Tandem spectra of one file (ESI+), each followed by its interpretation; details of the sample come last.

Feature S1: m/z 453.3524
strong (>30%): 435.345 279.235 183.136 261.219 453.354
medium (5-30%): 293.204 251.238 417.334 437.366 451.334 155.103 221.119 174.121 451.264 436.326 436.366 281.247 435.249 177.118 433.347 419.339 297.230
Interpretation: Mass differences fit NH3 to 436.326, H2O to 435.345, HF to 433.347, 2 H2O to 417.334. No confident formula. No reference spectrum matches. Observed at 452 s.

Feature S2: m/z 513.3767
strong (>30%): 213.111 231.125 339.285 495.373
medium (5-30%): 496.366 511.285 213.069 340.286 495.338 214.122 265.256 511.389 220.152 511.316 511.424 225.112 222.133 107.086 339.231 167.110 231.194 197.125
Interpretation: Tentative composition C29H53O7+. Observed at 460 s.

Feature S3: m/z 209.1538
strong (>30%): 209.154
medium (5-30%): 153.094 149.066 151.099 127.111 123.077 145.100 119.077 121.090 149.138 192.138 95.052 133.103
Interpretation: Tentative composition C13H21O2+. Another ion of the same compound would help confirm this. Observed at 463 s.

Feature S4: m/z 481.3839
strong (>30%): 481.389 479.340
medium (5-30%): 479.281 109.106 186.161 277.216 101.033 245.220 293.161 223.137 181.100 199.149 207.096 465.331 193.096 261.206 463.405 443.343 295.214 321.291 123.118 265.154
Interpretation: Tentative composition C29H53O5+. Another ion of the same compound would help confirm this. Much of the strong signal is not assigned to this ion. Observed at 477 s.

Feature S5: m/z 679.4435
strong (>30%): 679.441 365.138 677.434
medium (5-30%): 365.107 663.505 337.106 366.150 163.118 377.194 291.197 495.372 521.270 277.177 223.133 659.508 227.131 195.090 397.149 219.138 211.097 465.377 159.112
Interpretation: Tentative composition C36H64NaO10+. Another ion of the same compound would help confirm this. Observed at 485 s.

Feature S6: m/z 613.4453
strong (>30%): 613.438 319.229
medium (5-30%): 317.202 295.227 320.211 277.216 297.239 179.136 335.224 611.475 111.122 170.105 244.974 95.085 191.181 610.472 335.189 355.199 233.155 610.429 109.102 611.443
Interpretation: Small ions: 109.102 C8H13+. No confident formula. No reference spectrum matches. Observed at 508 s.

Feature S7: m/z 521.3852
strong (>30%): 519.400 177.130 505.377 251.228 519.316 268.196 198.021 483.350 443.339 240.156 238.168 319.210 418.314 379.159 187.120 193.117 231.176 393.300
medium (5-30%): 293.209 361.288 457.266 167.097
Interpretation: Mass differences fit C6H6 to 443.339. No confident formula. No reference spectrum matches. Observed at 513 s.

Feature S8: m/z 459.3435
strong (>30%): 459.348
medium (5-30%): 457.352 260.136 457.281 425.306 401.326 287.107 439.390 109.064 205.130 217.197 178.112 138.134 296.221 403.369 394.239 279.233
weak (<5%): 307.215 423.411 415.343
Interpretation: Tentative composition C27H48NaO4+. Another ion of the same compound would help confirm this. Observed at 515 s.

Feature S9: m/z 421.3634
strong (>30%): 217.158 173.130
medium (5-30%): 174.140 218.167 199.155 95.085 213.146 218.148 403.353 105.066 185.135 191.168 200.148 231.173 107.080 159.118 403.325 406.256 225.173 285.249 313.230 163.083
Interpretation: Small ions: 107.080 C3H11N2O2+. Candidate ion formulas, none certain: C22H49N2O5+ (72% of fragment height). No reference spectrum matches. Observed at 521 s.

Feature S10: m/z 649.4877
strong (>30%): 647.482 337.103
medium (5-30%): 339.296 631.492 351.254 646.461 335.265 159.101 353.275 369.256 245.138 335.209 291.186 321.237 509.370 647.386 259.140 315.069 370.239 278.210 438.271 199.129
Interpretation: Candidate ion formulas, none certain: C34H70N2O7P+ (86% of fragment height). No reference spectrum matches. Observed at 531 s.

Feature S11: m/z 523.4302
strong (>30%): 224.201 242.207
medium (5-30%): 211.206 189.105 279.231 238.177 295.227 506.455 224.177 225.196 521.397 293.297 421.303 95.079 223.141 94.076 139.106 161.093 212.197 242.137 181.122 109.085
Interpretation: Tentative composition C32H59O5+. A better scan would help confirm this. Much of the strong signal is not assigned to this ion. Observed at 539 s.

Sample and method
Organism or sample type: Homo sapiens
MS platform: maXis
Material: skin swab
Method: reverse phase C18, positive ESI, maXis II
Extract: 80% methanol
Treatment: decomposition of donor body outdoors
Clinical group: deceased
Project: Postmortem interval prediction using metabolomics - Skin samples during decomposition
